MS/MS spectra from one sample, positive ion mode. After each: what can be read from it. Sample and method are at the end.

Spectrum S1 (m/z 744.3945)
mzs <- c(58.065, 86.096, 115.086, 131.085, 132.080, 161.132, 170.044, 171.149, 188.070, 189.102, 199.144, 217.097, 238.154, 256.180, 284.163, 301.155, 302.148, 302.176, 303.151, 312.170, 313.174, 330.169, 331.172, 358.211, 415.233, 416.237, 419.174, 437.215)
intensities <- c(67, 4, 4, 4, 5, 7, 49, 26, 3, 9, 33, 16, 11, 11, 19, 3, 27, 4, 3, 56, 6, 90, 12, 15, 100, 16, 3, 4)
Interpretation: Small ions: 171.149 C9H19N2O+, 170.044 C7H8NO4+, 161.132 C12H17+, 58.065 C3H8N+. Formula candidates: C41H54N5O8+ (score 0.11, explains 95%). Elutes at 4.6 min.

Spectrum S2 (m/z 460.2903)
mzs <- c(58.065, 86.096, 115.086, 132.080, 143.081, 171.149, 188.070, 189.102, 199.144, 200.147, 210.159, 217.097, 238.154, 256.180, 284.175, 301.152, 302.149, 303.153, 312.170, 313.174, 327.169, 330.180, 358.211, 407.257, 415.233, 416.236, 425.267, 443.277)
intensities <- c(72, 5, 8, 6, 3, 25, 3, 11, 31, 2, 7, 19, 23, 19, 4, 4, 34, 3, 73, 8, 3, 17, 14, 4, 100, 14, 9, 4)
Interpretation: Losses from the precursor: C2H7N to 415.233. Small ions: 171.149 C9H19N2O+, 132.080 C9H10N+, 115.086 C5H11N2O+, 86.096 C5H12N+, 58.065 C3H8N+. Formula candidates: C24H38N5O4+ (score 0.29, explains 90%). Elutes at 4.6 min.

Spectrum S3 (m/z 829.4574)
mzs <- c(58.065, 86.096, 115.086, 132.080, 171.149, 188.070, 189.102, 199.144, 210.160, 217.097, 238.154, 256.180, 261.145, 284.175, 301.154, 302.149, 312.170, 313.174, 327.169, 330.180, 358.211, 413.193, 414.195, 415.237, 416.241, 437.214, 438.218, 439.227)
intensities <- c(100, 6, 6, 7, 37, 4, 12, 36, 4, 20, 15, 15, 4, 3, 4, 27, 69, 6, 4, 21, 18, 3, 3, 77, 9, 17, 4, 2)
ann <- c("C3H8N+", "C5H12N+", "C5H11N2O+", "C9H10N+", "C9H19N2O+", NA, "C11H13N2O+", "C10H19N2O2+", "C11H20N3O+", "C12H13N2O2+", "C12H20N3O2+", "C16H22N3+", "C12H17N6O+", NA, NA, "C16H20N3O3+", "C18H22N3O2+", NA, NA, "C18H24N3O3+", "C20H28N3O3+", NA, NA, "C27H31N2O2+", NA, NA, NA, NA)
Interpretation: Tentative composition C44H61N8O8+. Elutes at 4.6 min.
Structure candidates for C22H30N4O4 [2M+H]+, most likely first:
- 0.30 Tentoxin, CC(C)CC1NC(=O)C(C)N(C)C(=O)CNC(=O)C(=Cc2ccccc2)N(C)C1=O
- 0.70 other

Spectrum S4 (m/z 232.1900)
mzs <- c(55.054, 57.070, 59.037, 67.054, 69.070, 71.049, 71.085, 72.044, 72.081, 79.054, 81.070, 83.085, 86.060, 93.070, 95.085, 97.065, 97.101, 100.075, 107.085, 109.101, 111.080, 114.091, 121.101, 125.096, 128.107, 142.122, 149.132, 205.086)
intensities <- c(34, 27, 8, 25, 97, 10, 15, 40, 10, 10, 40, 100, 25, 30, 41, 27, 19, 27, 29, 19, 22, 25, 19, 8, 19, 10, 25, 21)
ann <- c("C4H7+ loss of C8H19NO3", "C4H9+ loss of C8H17NO3", NA, "C5H7+ loss of C7H19NO3", "C5H9+ loss of C7H17NO3", "C4H7O+ loss of C8H19NO2", "C5H11+ loss of C7H15NO3", "C3H6NO+ loss of C9H20O2", "C4H10N+ loss of C8H16O3", "C6H7+ loss of C6H19NO3", "C6H9+ loss of C6H17NO3", "C6H11+ loss of C6H15NO3", "C4H8NO+ loss of C8H18O2", "C7H9+ loss of C5H17NO3", "C7H11+ loss of C5H15NO3", "C6H9O+ loss of C6H17NO2", "C7H13+ loss of C5H13NO3", "C5H10NO+ loss of C7H16O2", "C8H11+ loss of C4H15NO3", "C8H13+ loss of C4H13NO3", "C7H11O+ loss of C5H15NO2", "C6H12NO+ loss of C6H14O2", "C9H13+ loss of C3H13NO3", "C8H13O+ loss of C4H13NO2", "C7H14NO+ loss of C5H12O2", "C8H16NO+ loss of C4H10O2", "C11H17+ loss of CH9NO3", NA)
Interpretation: Likely formula C12H25NO3 ([M+H]+, ion C12H26NO3+). Elutes at 4.6 min.

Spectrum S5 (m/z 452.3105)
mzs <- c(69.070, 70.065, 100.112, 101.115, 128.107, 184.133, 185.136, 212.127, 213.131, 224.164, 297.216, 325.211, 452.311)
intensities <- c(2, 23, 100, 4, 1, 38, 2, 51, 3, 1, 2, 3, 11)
ann <- c(NA, "C4H8N+", "C6H14N+", NA, NA, "C10H18NO2+", NA, "C11H18NO3+", NA, NA, NA, NA, "C24H42N3O5+ precursor")
Interpretation: Likely formula C24H41N3O5 ([M+H]+, ion C24H42N3O5+). Class: Peptidomimetics. Elutes at 4.6 min.

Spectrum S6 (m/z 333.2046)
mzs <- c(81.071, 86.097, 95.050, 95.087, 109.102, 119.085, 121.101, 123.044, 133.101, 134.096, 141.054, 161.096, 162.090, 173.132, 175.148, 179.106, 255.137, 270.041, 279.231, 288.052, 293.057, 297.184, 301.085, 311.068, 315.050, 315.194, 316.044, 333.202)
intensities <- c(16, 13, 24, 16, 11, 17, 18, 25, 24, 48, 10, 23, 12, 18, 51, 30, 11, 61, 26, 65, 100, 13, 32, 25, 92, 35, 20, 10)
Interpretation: Losses from the precursor: H2O to 315.194, 2 H2O to 297.184. Small ions: 173.132 C13H17+, 141.054 C7H9O3+, 134.096 C9H12N+, 133.101 C10H13+, 123.044 C7H7O2+, 121.101 C9H13+, 119.085 C9H11+. Elutes at 4.6 min.

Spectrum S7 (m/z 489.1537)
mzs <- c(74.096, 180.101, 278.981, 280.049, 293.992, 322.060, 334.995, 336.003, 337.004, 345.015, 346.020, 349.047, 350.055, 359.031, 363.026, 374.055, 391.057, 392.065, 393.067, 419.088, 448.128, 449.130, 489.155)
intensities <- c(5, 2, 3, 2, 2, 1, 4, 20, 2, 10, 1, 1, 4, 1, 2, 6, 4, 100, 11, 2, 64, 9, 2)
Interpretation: Small ions: 74.096 C4H12N+. Elutes at 4.6 min.

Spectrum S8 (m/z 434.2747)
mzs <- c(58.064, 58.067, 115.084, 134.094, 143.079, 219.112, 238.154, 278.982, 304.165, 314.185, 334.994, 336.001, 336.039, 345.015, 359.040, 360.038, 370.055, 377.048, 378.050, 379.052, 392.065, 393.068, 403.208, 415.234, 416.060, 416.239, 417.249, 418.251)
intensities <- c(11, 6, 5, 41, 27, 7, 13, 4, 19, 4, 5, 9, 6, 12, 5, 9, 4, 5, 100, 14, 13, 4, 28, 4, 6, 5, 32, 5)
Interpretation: Likely formula C22H32N4O4 ([M+NH4]+, ion C22H36N5O4+). Elutes at 4.6 min.

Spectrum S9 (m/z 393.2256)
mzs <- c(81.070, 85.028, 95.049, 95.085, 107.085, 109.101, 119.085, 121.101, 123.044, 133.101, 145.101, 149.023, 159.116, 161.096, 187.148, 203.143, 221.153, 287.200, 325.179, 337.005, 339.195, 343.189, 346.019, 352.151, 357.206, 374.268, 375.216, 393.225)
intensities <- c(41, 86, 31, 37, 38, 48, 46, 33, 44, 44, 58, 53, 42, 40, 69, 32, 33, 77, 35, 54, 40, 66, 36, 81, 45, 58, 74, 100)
ann <- c("C6H9+", "C4H5O2+", "C6H7O+", "C7H11+", "C8H11+", "C8H13+", "C9H11+", "C9H13+", "C7H7O2+", "C10H13+", "C11H13+", "C8H5O3+", "C12H15+", "C11H13O+", "C14H19+", "C14H19O+ loss of C8H14O5", "C14H21O2+ loss of C8H12O4", "C19H27O2+ loss of C3H6O4", "C21H25O3+ loss of CH8O3", NA, "C22H27O3+ loss of 3 H2O", "C21H27O4+ loss of CH6O2", NA, NA, "C22H29O4+ loss of 2 H2O", NA, "C22H31O5+ loss of H2O", "C22H33O6+ precursor")
Interpretation: Tentatively Epoxyphomalin C, C=C1C(O)C(O)C2(CC3C(C)=CCC4C(C)(C(=O)O)CCCC34C)OC2C1O or a related isomer (C22H32O6, [M+H]+). Elutes at 4.7 min.
Structure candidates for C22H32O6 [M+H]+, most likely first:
- 0.33 Epoxyphomalin C, C=C1C(O)C(O)C2(CC3C(C)=CCC4C(C)(C(=O)O)CCCC34C)OC2C1O
- 0.67 other

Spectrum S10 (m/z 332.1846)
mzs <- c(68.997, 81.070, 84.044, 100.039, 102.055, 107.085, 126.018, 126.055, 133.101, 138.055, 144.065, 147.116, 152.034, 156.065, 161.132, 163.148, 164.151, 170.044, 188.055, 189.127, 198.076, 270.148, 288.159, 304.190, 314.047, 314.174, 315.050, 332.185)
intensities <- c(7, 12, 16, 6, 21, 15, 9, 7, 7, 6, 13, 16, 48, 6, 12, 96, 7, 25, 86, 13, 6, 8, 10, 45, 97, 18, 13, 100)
ann <- c("C3HO2+", "C6H9+", "C4H6NO+", "C4H6NO2+", "C4H8NO2+", "C8H11+", "C5H4NO3+", "C6H8NO2+", "C10H13+ loss of C9H13NO4", "C7H8NO2+ loss of C12H18O2", "C6H10NO3+ loss of C13H16O", "C11H15+ loss of C8H11NO4", "C7H6NO3+ loss of C12H20O", "C7H10NO3+ loss of C12H16O", "C12H17+ loss of C7H9NO4", "C12H19+ loss of C7H7NO4", NA, "C7H8NO4+ loss of C12H18", NA, "C13H17O+ loss of C6H9NO3", "C9H12NO4+ loss of C10H14", "C17H20NO2+ loss of C2H6O2", "C17H22NO3+ loss of C2H4O", "C18H26NO3+ loss of CO", NA, "C19H24NO3+ loss of H2O", NA, "C19H26NO4+ precursor")
Interpretation: Ion formula C19H26NO4+; adduct and structure open. Elutes at 4.7 min.

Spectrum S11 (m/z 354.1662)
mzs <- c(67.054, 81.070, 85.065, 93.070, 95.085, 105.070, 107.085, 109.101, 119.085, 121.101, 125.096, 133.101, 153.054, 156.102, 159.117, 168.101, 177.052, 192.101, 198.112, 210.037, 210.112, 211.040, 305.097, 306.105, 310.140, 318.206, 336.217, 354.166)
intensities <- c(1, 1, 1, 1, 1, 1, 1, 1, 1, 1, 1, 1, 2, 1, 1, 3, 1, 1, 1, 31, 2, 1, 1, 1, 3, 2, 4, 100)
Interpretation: Tentative composition C19H25NNaO4+. This ion alone may not settle the call. Elutes at 4.7 min.

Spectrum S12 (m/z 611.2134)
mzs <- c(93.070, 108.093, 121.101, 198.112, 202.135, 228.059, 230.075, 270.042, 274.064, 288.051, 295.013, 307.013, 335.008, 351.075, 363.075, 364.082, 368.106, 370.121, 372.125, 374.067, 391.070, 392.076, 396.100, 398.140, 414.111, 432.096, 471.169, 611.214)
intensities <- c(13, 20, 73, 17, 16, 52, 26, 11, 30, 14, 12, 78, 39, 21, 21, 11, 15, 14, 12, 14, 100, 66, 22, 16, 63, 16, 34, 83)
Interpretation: Small ions: 121.101 C9H13+, 93.070 C7H9+. Elutes at 4.7 min.

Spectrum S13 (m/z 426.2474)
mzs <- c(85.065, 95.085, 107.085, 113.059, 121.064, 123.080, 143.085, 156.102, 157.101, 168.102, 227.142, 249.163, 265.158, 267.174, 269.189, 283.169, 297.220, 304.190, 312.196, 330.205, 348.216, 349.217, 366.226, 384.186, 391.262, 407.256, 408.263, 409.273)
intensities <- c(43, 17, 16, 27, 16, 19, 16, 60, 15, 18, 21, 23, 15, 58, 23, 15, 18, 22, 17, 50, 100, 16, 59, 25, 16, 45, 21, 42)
ann <- c("C5H9O+", "C7H11+", "C8H11+", "C6H9O2+", "C8H9O+", "C8H11O+", "C11H11+", "C8H14NO2+", "C12H13+", "C9H14NO2+", "C16H19O+ loss of C6H17NO6", "C19H21+ loss of C3H15NO7", "C19H21O+ loss of C3H15NO6", "C19H23O+ loss of C3H13NO6", "C19H25O+ loss of C3H11NO6", "C19H23O2+ loss of C3H13NO5", "C21H29O+ loss of CH7NO6", "C18H26NO3+ loss of C4H10O4", "C20H26NO2+ loss of C2H10O5", "C20H28NO3+ loss of C2H8O4", "C20H30NO4+ loss of C2H6O3", NA, "C20H32NO5+ loss of C2H4O2", NA, NA, NA, NA, NA)
Interpretation: Tentative composition C22H36NO7+. This ion alone may not settle the call. Elutes at 4.7 min.

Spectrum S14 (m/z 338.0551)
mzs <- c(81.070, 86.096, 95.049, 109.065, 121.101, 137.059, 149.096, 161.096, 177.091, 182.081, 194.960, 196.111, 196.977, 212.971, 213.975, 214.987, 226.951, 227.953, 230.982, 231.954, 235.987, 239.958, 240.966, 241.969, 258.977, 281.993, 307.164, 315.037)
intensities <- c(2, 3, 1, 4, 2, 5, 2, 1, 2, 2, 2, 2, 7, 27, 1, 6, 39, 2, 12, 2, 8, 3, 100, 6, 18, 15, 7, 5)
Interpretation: Likely inorganic or metal-containing ion. Elutes at 4.7 min.

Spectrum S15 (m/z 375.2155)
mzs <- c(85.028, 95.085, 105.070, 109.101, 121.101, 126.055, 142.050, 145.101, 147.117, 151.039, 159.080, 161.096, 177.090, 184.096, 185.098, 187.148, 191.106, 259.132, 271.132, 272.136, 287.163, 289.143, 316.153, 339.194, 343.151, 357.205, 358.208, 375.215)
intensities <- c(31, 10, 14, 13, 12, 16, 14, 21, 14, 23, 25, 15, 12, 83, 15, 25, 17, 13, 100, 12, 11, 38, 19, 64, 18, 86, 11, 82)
ann <- c("C4H5O2+", "C7H11+", "C8H9+", "C8H13+", "C9H13+", NA, NA, "C11H13+", "C11H15+", "C8H7O3+", "C11H11O+", "C11H13O+", "C11H13O2+ loss of C11H18O3", NA, NA, "C14H19+ loss of C8H12O5", "C12H15O2+ loss of C10H16O3", "C16H19O3+ loss of C6H12O2", "C17H19O3+ loss of C5H12O2", NA, "C18H23O3+ loss of C4H8O2", "C17H21O4+ loss of C5H10O", NA, "C22H27O3+ loss of 2 H2O", NA, "C22H29O4+ loss of H2O", NA, "C22H31O5+ precursor")
Interpretation: Likely formula C22H30O5 ([M+H]+, ion C22H31O5+). Elutes at 4.7 min.
Structure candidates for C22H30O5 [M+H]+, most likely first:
- 0.11 C=C(C)C(O)CC=C(C)C1CCC2(C)OC3=C(CC12)C(=O)C1(O)COC3C1 (in silico)
- 0.04 Macrophorin B, C=C1CCC2C(C)(C)C(=O)CCC2(C)C1CC12OC1C(O)C(CO)=CC2=O
- 0.85 other

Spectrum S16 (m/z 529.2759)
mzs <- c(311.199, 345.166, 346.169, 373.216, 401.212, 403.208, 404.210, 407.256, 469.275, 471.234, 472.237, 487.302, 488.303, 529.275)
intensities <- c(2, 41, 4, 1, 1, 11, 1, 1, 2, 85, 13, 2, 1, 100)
ann <- c(NA, "C18H26NaO5+ loss of C10H16O3", NA, NA, NA, "C21H32NaO6+ loss of C7H10O2", NA, NA, NA, "C25H36NaO7+ loss of C3H6O", NA, NA, NA, "C28H42NaO8+ precursor")
Interpretation: Likely formula C28H42O8 ([M+Na]+, ion C28H42NaO8+). Elutes at 4.7 min.

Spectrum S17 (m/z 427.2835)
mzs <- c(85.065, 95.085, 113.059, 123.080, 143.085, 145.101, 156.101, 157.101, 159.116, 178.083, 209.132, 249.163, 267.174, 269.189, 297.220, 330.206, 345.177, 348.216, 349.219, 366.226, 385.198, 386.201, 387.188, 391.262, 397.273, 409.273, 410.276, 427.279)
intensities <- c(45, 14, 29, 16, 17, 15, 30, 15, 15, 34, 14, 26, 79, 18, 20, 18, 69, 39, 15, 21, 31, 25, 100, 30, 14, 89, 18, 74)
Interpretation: Losses from the precursor: H2O to 409.273, CH2O to 397.273, 2 H2O to 391.262. Small ions: 159.116 C12H15+, 157.101 C12H13+, 156.101 C8H14NO2+, 145.101 C11H13+, 143.085 C11H11+, 123.080 C8H11O+, 113.059 C6H9O2+, 95.085 C7H11+, 85.065 C5H9O+. Elutes at 4.7 min.

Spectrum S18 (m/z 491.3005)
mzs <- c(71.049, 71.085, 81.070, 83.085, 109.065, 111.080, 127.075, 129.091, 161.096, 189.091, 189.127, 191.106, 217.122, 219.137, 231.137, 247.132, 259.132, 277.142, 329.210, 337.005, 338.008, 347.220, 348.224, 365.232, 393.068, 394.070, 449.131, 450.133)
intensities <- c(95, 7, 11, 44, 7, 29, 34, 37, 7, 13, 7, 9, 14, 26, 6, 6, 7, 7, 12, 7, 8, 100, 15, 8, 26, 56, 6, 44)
ann <- c("C4H7O+", "C5H11+", "C6H9+", "C6H11+", "C7H9O+", "C7H11O+", "C7H11O2+", "C7H13O2+", "C11H13O+", "C12H13O2+", "C13H17O+", "C12H15O2+", "C14H17O2+", "C14H19O2+", "C15H19O2+", "C15H19O3+", "C16H19O3+", "C16H21O4+", "C21H29O3+ loss of C7H14O4", NA, NA, "C21H31O4+ loss of C7H12O3", NA, "C21H33O5+ loss of C7H10O2", NA, NA, NA, NA)
Interpretation: Tentative composition C28H43O7+. Elutes at 4.8 min.

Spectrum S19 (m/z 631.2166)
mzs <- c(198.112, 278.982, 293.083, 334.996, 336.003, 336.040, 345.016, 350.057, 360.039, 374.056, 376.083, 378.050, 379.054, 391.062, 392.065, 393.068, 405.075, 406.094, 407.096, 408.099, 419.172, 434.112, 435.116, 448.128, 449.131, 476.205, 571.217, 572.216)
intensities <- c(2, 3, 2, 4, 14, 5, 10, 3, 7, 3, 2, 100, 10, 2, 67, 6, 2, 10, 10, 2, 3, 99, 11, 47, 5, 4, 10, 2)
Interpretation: Unassigned. Elutes at 4.8 min.

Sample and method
Species: Alternaria
Acquired on: Q Exactive
Method: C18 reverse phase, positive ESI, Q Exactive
Material: fungal culture extract
Time: 3 weeks
Extract: ethyl acetate
Title: Chemical and Genetic Fungal Diversity
Accession: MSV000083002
